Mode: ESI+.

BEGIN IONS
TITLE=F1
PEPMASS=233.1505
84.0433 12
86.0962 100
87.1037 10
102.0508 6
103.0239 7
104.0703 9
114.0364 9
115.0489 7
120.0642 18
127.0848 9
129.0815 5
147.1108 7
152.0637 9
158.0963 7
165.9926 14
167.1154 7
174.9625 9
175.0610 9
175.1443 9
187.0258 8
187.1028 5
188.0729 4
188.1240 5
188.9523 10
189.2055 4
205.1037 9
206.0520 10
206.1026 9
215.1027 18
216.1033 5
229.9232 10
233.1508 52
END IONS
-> Small ions: 158.0963 C11H12N+, 104.0703 C4H10NO2+, 86.0962 C5H12N+. Often a marker: 86.0962 (leucine or isoleucine immonium); isomers are possible. Retention time: 0.7 min.

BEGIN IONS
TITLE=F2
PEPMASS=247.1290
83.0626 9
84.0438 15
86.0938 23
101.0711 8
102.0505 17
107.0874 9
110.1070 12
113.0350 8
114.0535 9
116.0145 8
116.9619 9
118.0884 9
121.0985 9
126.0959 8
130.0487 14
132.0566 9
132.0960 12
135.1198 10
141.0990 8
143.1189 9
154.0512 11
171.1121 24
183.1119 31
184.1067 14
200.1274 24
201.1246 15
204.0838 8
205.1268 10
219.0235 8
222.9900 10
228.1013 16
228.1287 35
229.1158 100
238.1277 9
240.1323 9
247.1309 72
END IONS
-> Losses from the precursor: CH2O2 to 201.1246. Small ions: 113.0350 C4H5N2O2+, 101.0711 C4H9N2O+, 84.0438 C4H6NO+. Often a marker: 84.0438 (glutamate or glutamine fragment); isomers are possible. Retention time: 0.6 min.

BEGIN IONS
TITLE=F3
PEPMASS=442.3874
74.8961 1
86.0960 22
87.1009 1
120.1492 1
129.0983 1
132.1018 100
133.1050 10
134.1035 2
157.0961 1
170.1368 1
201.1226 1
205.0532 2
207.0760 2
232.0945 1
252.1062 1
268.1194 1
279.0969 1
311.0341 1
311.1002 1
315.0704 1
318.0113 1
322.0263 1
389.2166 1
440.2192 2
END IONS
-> Ranked ion formulas (unconfirmed): C26H52NO4+ 0.42. Small ions: 132.1018 C6H14NO2+, 86.0960 C5H12N+. Often a marker: 86.0960 (leucine or isoleucine immonium); isomers are possible. Retention time: 0.6 min.

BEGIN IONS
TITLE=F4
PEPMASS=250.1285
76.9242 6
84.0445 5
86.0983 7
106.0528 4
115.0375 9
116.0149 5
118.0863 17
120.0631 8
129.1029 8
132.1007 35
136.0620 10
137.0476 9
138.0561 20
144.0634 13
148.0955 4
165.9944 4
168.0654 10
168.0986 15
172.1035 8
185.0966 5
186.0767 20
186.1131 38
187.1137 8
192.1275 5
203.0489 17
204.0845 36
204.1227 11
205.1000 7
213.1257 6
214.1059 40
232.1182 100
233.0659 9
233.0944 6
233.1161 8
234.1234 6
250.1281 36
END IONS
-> Tentative composition C10H20NO6+. This scan alone may not settle the call. Retention time: 0.4 min.
Assigned peaks: m/z 250.1281 C10H20NO6+ precursor | m/z 232.1182 C10H18NO5+ | m/z 204.1227 C9H18NO4+ | m/z 186.1131 C9H16NO3+ | m/z 186.0767 C8H12NO4+ | m/z 168.0654 C8H10NO3+ | m/z 118.0863 C5H12NO2+ | m/z 84.0445 C4H6NO+

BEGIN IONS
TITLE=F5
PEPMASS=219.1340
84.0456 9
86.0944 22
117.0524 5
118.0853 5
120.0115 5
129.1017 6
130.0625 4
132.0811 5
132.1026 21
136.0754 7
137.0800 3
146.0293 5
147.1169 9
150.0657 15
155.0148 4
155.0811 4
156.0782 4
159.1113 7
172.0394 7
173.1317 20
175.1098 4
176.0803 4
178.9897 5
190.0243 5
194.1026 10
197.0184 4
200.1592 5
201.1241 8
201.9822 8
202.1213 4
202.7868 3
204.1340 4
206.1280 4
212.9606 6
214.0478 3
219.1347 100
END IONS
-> Tentative composition C9H19N2O4+. Retention time: 0.6 min.

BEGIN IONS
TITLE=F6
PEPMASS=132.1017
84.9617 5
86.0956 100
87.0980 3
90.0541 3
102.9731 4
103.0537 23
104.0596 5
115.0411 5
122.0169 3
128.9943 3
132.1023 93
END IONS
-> [M+H]+ of C6H13NO2; a weak lead is Leucine, CC(C)CC(N)C(=O)O or something close to it. Retention time: 0.8 min.
Structure candidates for C6H13NO2 [M+H]+, most likely first: Leucine, CC(C)CC(N)C(=O)O, p=30% | Isoleucine, CCC(C)C(N)C(=O)O, p=5% | none of these, p=65%
Assigned peaks: m/z 132.1023 C6H14NO2+ precursor | m/z 86.0956 C5H12N+

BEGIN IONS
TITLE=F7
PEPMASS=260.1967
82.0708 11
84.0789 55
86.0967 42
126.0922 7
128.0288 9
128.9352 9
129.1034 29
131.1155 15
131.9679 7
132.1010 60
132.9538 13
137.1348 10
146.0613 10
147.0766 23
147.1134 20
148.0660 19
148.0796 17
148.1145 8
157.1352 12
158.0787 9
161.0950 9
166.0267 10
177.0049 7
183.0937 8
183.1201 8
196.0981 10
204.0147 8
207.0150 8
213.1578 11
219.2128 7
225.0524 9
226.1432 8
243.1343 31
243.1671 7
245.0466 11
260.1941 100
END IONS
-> Small ions: 147.0766 C5H11N2O3+, 86.0967 C5H12N+. Often a marker: 86.0967 (leucine or isoleucine immonium); isomers are possible. Retention time: 0.6 min.

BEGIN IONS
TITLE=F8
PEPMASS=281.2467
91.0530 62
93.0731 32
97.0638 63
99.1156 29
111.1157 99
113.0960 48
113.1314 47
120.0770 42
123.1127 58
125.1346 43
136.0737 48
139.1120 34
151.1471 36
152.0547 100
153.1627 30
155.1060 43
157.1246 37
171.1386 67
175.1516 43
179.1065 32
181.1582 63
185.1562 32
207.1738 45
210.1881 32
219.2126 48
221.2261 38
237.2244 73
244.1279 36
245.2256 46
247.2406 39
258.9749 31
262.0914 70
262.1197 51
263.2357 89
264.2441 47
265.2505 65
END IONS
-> Tentative composition C18H33O2+. Retention time: 0.7 min.

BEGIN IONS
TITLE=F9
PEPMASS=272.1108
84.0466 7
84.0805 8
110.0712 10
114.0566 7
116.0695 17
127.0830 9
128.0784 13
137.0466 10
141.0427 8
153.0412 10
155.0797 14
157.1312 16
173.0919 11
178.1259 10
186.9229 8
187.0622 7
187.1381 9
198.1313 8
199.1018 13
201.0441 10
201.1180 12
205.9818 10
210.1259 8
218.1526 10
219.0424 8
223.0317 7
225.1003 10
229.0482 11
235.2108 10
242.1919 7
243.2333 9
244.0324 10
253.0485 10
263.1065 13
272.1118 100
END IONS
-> Tentative composition C10H19NNaO6+. Another ion of the same compound would help confirm this. Retention time: 0.7 min.

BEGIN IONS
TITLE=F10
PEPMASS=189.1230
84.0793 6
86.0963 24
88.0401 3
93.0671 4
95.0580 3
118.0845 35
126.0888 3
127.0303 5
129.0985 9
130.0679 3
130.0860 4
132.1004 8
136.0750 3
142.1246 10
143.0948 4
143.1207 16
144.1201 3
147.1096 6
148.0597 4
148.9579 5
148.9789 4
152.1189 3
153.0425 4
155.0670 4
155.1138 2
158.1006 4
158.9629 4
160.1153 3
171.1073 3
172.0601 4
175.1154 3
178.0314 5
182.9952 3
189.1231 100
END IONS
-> Likely formula C8H16N2O3 ([M+H]+, ion C8H17N2O3+). Retention time: 0.6 min.

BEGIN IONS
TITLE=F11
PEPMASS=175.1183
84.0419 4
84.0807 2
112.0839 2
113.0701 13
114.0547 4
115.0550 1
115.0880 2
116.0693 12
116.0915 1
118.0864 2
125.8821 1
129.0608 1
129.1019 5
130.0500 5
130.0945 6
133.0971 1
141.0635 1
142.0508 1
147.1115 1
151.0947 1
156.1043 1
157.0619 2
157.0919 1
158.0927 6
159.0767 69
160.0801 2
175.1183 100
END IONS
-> Composition C6H15N4O2+; not identified further. Retention time: 0.3 min.

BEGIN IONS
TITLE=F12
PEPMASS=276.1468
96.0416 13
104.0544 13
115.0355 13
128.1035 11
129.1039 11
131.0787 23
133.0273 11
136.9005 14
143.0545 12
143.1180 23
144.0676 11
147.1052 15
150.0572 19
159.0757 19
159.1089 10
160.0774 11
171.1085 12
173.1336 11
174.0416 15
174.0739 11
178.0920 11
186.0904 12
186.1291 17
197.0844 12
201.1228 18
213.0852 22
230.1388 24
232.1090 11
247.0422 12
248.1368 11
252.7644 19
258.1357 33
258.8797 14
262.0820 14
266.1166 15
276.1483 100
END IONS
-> Losses from the precursor: H2O to 258.1357, C5H7NO3 to 147.1052. Small ions: 143.1180 C7H15N2O+. Retention time: 0.7 min.

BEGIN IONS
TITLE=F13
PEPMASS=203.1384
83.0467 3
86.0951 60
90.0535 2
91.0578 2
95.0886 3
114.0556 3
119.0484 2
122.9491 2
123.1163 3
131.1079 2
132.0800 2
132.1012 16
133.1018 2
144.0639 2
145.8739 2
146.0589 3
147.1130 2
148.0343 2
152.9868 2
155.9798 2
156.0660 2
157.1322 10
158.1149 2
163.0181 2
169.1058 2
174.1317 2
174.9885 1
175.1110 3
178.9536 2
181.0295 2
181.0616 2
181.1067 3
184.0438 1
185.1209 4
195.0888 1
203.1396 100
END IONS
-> Likely formula C9H18N2O3 ([M+H]+, ion C9H19N2O3+). Retention time: 0.8 min.

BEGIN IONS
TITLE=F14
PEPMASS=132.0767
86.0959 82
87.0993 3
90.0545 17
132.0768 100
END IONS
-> Composition C4H10N3O2+; not identified further. Retention time: 0.3 min.

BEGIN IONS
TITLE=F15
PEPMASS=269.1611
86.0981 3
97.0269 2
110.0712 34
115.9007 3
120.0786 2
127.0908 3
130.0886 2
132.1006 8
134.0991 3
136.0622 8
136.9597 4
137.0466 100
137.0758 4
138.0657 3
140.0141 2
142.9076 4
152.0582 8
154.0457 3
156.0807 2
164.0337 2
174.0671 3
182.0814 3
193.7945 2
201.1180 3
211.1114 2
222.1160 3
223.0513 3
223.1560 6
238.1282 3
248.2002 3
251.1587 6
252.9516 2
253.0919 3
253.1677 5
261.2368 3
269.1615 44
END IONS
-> Likely formula C12H20N4O3 ([M+H]+, ion C12H21N4O3+). This scan alone may not settle the call. Retention time: 0.5 min.
Structure candidates for C12H20N4O3 [M+H]+, most likely first: Histidinyl-Leucine, CC(C)CC(NC(=O)C(N)Cc1c[nH]cn1)C(=O)O, p=16% | Histidinyl-Isoleucine, CCC(C)C(NC(=O)C(N)Cc1c[nH]cn1)C(=O)O, p=10% | CC(C)CC(NC(=O)C(N)Cn1cccn1)C(=O)O (in silico), p=3% | none of these, p=71%
Assigned peaks: m/z 269.1615 C12H21N4O3+ precursor | m/z 223.1560 C11H19N4O+ | m/z 110.0712 C5H8N3+

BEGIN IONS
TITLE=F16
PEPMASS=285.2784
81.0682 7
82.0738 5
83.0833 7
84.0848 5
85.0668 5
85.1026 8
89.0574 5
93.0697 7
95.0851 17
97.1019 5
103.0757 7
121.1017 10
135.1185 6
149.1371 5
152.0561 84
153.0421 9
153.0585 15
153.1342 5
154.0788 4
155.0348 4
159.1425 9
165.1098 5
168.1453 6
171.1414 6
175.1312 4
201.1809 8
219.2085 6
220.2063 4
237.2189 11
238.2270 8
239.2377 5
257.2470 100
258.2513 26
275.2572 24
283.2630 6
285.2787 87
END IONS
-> [M+H]+ of C18H36O2; a weak lead is ethyl hexadecanoate, CCCCCCCCCCCCCCCC(=O)OCC or something close to it. Retention time: 1.0 min.

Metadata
Organism: Mus musculus
Acquired on: maXis
Preparation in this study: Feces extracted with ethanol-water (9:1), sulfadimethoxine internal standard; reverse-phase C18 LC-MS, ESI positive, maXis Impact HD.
Time: 11 months
Extract: ethanol-water (9:1)
Strain: C57Bl/6
Treatment: high-fat diet
Antibiotics: none
Health: HCC
Material: feces
Method: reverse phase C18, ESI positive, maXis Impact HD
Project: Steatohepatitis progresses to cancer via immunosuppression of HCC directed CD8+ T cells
